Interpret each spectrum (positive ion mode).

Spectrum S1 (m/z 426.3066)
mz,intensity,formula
59.050,12,C3H7O+
95.086,4,C7H11+
99.044,4,C5H7O2+
101.023,5,C4H5O3+
101.060,100,C5H9O2+
102.063,5,
105.034,11,C7H5O+
149.060,42,C9H9O2+
159.065,7,C7H11O4+
163.075,12,C10H11O2+
Which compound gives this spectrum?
Ion C20H44NO8+, likely [M+NH4]+ of C20H40O8; structure open. This scan alone may not settle the call. It comes off at 3.2 min.
Structure candidates for C20H40O8 [M+NH4]+, most likely first: 0.09 CC(=O)OCC(C)OCC(C)OCC(C)OCC(C)OCC(C)OCC(C)O (in silico); 0.03 CC(=O)OC(C)COC(C)COC(C)COC(C)COC(C)COC(C)CO (in silico); 0.88 none of these

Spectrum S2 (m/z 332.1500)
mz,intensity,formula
73.029,11,C3H5O2+
95.086,6,C7H11+
105.034,12,C7H5O+
140.014,87,
149.060,87,C9H9O2+
150.063,8,
163.075,6,C10H11O2+
175.075,6,C11H11O2+
177.029,100,
193.086,16,C11H13O3+
Identity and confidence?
Best ion formula, uncertain: C18H22NO5+. It comes off at 3.2 min.

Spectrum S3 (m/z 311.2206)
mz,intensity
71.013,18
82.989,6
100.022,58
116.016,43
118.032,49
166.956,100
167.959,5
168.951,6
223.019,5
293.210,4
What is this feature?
Ion formula C18H31O4+; adduct and structure open. This scan alone may not settle the call. Much of the strong signal is not assigned to this ion. It comes off at 3.2 min.

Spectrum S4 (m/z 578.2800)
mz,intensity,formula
81.070,15,C6H9+
95.049,76,C6H7O+
117.070,20,C9H9+
131.086,19,C10H11+
143.086,94,C11H11+
159.117,32,C12H15+
183.117,25,C14H15+
201.127,100,C14H17O+
202.131,15,
261.148,19,C16H21O3+
What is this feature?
Ion C26H44NO13+, likely [M+NH4]+ of C26H40O13; structure open. It comes off at 3.2 min.

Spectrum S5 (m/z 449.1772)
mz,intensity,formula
107.085,3,C8H11+
131.086,6,C10H11+
133.065,8,C9H9O+
134.068,5,
140.068,3,
149.060,4,C9H9O2+
149.096,7,C10H13O+
209.117,3,C12H17O3+
333.094,13,C15H18NaO7+
449.178,100,C21H30NaO9+ precursor
Annotation?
Best ion formula, uncertain: C21H30NaO9+. Another ion of the same compound would help confirm this. It comes off at 3.2 min.

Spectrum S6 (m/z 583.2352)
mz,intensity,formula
95.049,48,C6H7O+
117.070,31,C9H9+
131.086,22,C10H11+
143.086,100,C11H11+
159.117,27,C12H15+
201.127,53,C14H17O+
403.173,27,C20H28NaO7+
463.194,39,
523.215,52,C24H36NaO11+ (C2H4O2 lost)
583.235,72,C26H40NaO13+ precursor
What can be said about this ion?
Best ion formula, uncertain: C26H40NaO13+. It comes off at 3.2 min.

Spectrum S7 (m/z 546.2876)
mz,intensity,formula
59.050,100,C3H7O+
71.049,47,C4H7O+
81.070,42,C6H9+
83.049,54,C5H7O+
93.070,40,C7H9+
99.044,100,C5H7O2+
107.085,51,C8H11+
123.080,41,C8H11O+
125.096,65,C8H13O+
143.107,52,C8H15O2+
What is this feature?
Best ion formula, uncertain: C24H45NNaO11+. Another ion of the same compound would help confirm this. It comes off at 3.2 min.

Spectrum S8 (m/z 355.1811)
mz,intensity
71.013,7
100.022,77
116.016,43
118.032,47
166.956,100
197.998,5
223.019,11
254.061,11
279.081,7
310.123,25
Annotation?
Losses from the precursor: C2H7N to 310.123. Small ions: 71.013 C3H3O2+. It comes off at 3.2 min.

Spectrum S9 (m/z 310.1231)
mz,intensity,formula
71.013,15,
82.989,4,H4O3P+
100.022,55,C4H6NS+
116.016,39,C4H6NOS+
118.032,46,C4H8NOS+
166.956,100,C3H4O4PS+
167.959,4,
223.019,5,C7H12O4PS+ (C5H13N lost)
254.061,4,C8H17NO4PS+ (C4H8 lost)
293.210,3,
Best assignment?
Ion C12H25NO4PS+, likely [M+H]+ of C12H24NO4PS; structure open. It comes off at 3.2 min.

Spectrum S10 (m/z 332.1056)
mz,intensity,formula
81.070,4,C6H9+
95.086,4,C7H11+
105.034,4,C7H5O+
140.014,84,
141.018,4,
149.060,23,
177.029,100,C4H11NaO4P+
178.032,5,
193.086,4,
332.105,63,C12H24NNaO4PS+ precursor
Identity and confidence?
Ion C12H24NNaO4PS+, likely [M+Na]+ of C12H24NO4PS; structure open. Another ion of the same compound would help confirm this. It comes off at 3.2 min.

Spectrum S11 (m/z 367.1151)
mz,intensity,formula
59.061,9,
99.044,10,C5H7O2+
105.034,4,C7H5O+
149.060,14,C9H9O2+
152.995,24,
162.979,22,
180.990,100,
199.000,4,
237.052,9,C13H10NaO3+
367.115,85,C19H20NaO6+ precursor
What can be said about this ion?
Best ion formula, uncertain: C19H20NaO6+. This scan alone may not settle the call. It comes off at 3.2 min.

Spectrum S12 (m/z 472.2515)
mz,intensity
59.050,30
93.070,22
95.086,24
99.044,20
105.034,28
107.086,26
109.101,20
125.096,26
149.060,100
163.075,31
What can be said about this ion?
Formula candidates: C27H38NO4S+ (score 0.39, explains 100%). Small ions: 109.101 C8H13+, 107.086 C8H11+, 95.086 C7H11+, 93.070 C7H9+, 59.050 C3H7O+. It comes off at 3.2 min.

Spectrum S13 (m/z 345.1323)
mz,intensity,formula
81.070,17,C6H9+
93.070,18,C7H9+
95.086,19,C7H11+
125.096,18,C8H13O+
135.044,23,C8H7O2+
149.060,88,C9H9O2+
179.070,100,C10H11O3+
291.195,21,
293.211,30,
345.132,44,C17H22NaO6+ precursor
What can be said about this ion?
Best ion formula, uncertain: C17H22NaO6+. Another ion of the same compound would help confirm this. It comes off at 3.2 min.

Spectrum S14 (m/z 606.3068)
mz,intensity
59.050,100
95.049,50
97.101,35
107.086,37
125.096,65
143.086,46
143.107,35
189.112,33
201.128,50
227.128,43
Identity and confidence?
Formula candidates: C35H44NO8+ (score 0.10, explains 96%). Small ions: 143.086 C11H11+, 107.086 C8H11+, 97.101 C7H13+, 59.050 C3H7O+. It comes off at 3.2 min.

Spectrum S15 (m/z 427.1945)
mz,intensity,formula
59.050,22,C3H7O+
89.060,10,C4H9O2+
99.044,10,C5H7O2+
105.034,32,C7H5O+
149.060,100,C9H9O2+
150.063,9,
159.065,14,C7H11O4+
163.075,55,C10H11O2+
193.086,9,C11H13O3+
275.128,8,C16H19O4+
What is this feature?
Best ion formula, uncertain: C19H32NaO9+. The call may need more than this one scan. It comes off at 3.2 min.

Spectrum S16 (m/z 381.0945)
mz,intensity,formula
81.070,17,C6H9+
93.070,15,C7H9+
95.049,16,C6H7O+
95.086,17,C7H11+
99.044,23,C5H7O2+
107.086,16,C8H11+
125.096,17,C8H13O+
149.060,49,C9H9O2+
233.079,100,C11H14NaO4+
381.095,78,C19H18NaO7+ precursor
What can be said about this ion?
Best ion formula, uncertain: C19H18NaO7+. This scan alone may not settle the call. It comes off at 3.3 min.

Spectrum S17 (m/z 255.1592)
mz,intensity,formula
57.070,9,C4H9+
109.101,17,C8H13+
139.075,12,C8H11O2+
149.060,9,
149.133,10,C11H17+
151.148,11,C11H19+
167.143,7,C11H19O+ (C3H4O3 lost)
195.138,100,C12H19O2+ (C2H4O2 lost)
196.141,14,
255.159,11,C14H23O4+ precursor
Best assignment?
Ion C14H23O4+, likely [M+H]+ of C14H22O4; structure open. It comes off at 3.3 min.

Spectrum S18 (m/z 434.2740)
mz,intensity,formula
67.054,22,C5H7+
97.101,27,C7H13+
109.101,51,C8H13+
125.096,51,C8H13O+
173.117,22,C9H17O3+
189.112,47,C9H17O4+
227.128,100,C12H19O4+
229.144,68,C12H21O4+
245.138,65,C12H21O5+
399.238,67,C21H35O7+ (H2O + NH3 lost)
Which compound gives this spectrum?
Ion C21H40NO8+, likely [M+NH4]+ of C21H36O8; structure open. It comes off at 3.3 min.

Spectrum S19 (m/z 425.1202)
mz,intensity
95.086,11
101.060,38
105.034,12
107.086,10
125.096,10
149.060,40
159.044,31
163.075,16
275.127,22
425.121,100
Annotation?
Formula candidates: C21H22NaO8+ (score 0.19, explains 100%); C18H21N2O10+ (score 0.09, explains 100%). Small ions: 107.086 C8H11+, 95.086 C7H11+. It comes off at 3.3 min.

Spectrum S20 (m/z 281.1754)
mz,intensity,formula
69.070,58,C5H9+
81.070,86,C6H9+
93.070,55,C7H9+
95.086,100,C7H11+
107.086,58,C8H11+
109.065,64,C7H9O+
109.101,71,C8H13+
111.081,93,C7H11O+
121.101,54,C9H13+
281.173,80,C16H25O4+ precursor
What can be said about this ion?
Ion formula C16H25O4+; adduct and structure open. This scan alone may not settle the call. It comes off at 3.3 min.

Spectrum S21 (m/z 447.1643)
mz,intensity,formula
89.060,18,C4H9O2+
105.034,16,C7H5O+
149.024,41,C8H5O3+
149.060,100,C9H9O2+
150.027,3,
150.063,9,
163.075,3,
193.086,14,C11H13O3+
227.128,2,
245.138,2,
Identity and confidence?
Best ion formula, uncertain: C23H27O9+. It comes off at 3.3 min.

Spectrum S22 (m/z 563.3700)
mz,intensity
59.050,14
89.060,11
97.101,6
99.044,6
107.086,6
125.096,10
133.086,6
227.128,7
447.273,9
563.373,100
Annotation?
Formula candidates: C31H51N2O7+ (score 0.17, explains 100%). Small ions: 107.086 C8H11+, 97.101 C7H13+, 89.060 C4H9O2+, 59.050 C3H7O+. It comes off at 3.3 min.

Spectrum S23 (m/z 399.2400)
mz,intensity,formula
67.055,62,C5H7+
97.101,58,C7H13+
99.044,36,C5H7O2+
107.086,36,C8H11+
109.101,100,C8H13+
125.096,86,C8H13O+
149.060,46,C9H9O2+
189.112,49,C9H17O4+
227.128,47,C12H19O4+
399.238,49,C21H35O7+ precursor
Annotation?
Ion C21H35O7+, likely [M+H]+ of C21H34O7; structure open. It comes off at 3.3 min.

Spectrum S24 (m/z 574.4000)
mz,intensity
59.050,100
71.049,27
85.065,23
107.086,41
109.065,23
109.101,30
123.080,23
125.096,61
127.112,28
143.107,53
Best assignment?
Formula candidates: C34H57NO4P+ (score 0.09, explains 100%). Small ions: 109.101 C8H13+, 107.086 C8H11+, 71.049 C4H7O+, 59.050 C3H7O+. It comes off at 3.3 min.

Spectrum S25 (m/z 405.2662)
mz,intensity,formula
67.055,7,C5H7+
81.070,11,C6H9+
93.070,11,C7H9+
95.086,18,C7H11+
107.086,10,C8H11+
109.101,10,C8H13+
125.096,12,C8H13O+
149.060,18,C9H9O2+
183.102,8,C10H15O3+
405.265,100,C21H41O5S+ precursor
What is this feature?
Best ion formula, uncertain: C21H41O5S+. The call may need more than this one scan. It comes off at 3.3 min.

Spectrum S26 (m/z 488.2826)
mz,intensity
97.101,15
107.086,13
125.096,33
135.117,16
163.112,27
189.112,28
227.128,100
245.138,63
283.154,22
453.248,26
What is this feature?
Formula candidates: C24H42NO9+ (score 0.14, explains 96%). Losses from the precursor: H2O + NH3 to 453.248. Small ions: 135.117 C10H15+, 107.086 C8H11+, 97.101 C7H13+. It comes off at 3.3 min.

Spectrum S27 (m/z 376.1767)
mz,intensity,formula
95.086,12,C7H11+
105.034,18,C7H5O+
107.086,12,C8H11+
125.096,15,C8H13O+
149.060,100,C9H9O2+
155.107,11,C9H15O2+
165.055,23,C9H9O3+
183.102,27,C10H15O3+
193.050,41,C10H9O4+
193.086,11,C11H13O3+
Identity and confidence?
Best ion formula, uncertain: C20H26NO6+. This scan alone may not settle the call. It comes off at 3.3 min.

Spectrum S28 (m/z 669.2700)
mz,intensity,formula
83.049,33,C5H7O+
91.054,24,C7H7+
95.049,53,C6H7O+
105.070,24,C8H9+
141.070,36,C11H9+
143.086,38,C11H11+
169.101,100,C13H13+
227.144,61,C16H19O+
609.252,30,C28H42NaO13+ (C2H4O2 lost)
669.272,44,C30H46NaO15+ precursor
Best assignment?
Ion C30H46NaO15+, likely [M+Na]+ of C30H46O15; structure open. Another ion of the same compound would help confirm this. It comes off at 3.3 min.

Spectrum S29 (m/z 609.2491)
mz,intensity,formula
89.060,56,C4H9O2+
105.070,45,C8H9+
117.070,34,C9H9+
129.070,33,C10H9+
143.086,100,C11H11+
169.101,40,C13H13+
227.145,65,
489.211,40,
549.231,58,C26H38NaO11+ (C2H4O2 lost)
609.249,89,C28H42NaO13+ precursor
What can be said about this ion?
Ion C28H42NaO13+, likely [M+Na]+ of C28H42O13; structure open. It comes off at 3.3 min.

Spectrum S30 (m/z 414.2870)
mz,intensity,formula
99.044,13,C5H7O2+
125.096,17,C8H13O+
149.060,13,C9H9O2+
183.138,42,C11H19O2+
197.117,14,C11H17O3+
209.117,100,C12H17O3+
210.121,14,
361.237,11,C22H33O4+ (2 H2O + NH3 lost)
379.248,47,C22H35O5+ (H2O + NH3 lost)
380.252,12,
Identity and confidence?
Best ion formula, uncertain: C22H40NO6+. This scan alone may not settle the call. It comes off at 3.4 min.
Structure candidates for C22H36O6 [M+NH4]+, most likely first: 0.39 CC(C)(C)c1cc(CCC(=O)OCC(CO)(CO)CO)cc(C(C)(C)C)c1O; 0.61 none of these

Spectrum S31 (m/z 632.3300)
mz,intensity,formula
59.050,54,C3H7O+
93.070,39,C7H9+
95.049,53,C6H7O+
99.044,38,C5H7O2+
107.086,42,C8H11+
125.096,67,C8H13O+
227.145,100,
303.132,75,C13H21NO7+•
353.101,52,
492.408,43,
What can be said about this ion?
Best ion formula, uncertain: C30H50NO13+. It comes off at 3.4 min.

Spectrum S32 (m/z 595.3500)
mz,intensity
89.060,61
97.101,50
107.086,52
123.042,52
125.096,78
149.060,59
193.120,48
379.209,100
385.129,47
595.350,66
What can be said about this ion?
Small ions: 107.086 C8H11+, 97.101 C7H13+, 89.060 C4H9O2+. It comes off at 3.4 min.

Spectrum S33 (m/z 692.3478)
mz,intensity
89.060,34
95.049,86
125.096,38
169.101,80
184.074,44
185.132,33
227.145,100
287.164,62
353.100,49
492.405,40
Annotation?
Small ions: 169.101 C13H13+, 89.060 C4H9O2+. It comes off at 3.4 min.

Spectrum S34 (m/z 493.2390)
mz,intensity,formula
89.060,7,C4H9O2+
95.086,5,C7H11+
99.044,6,C5H7O2+
107.086,6,C8H11+
109.101,5,C8H13+
117.070,5,C9H9+
125.096,5,C8H13O+
149.060,11,C9H9O2+
249.110,7,C12H18NaO4+
493.240,100,C24H38NaO9+ precursor
Identity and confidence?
Best ion formula, uncertain: C24H38NaO9+. It comes off at 3.4 min.

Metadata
MS platform: Q Exactive
Method: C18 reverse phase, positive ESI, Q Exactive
Extract: ethanol-water (9:1)
Run type: medium control
Repository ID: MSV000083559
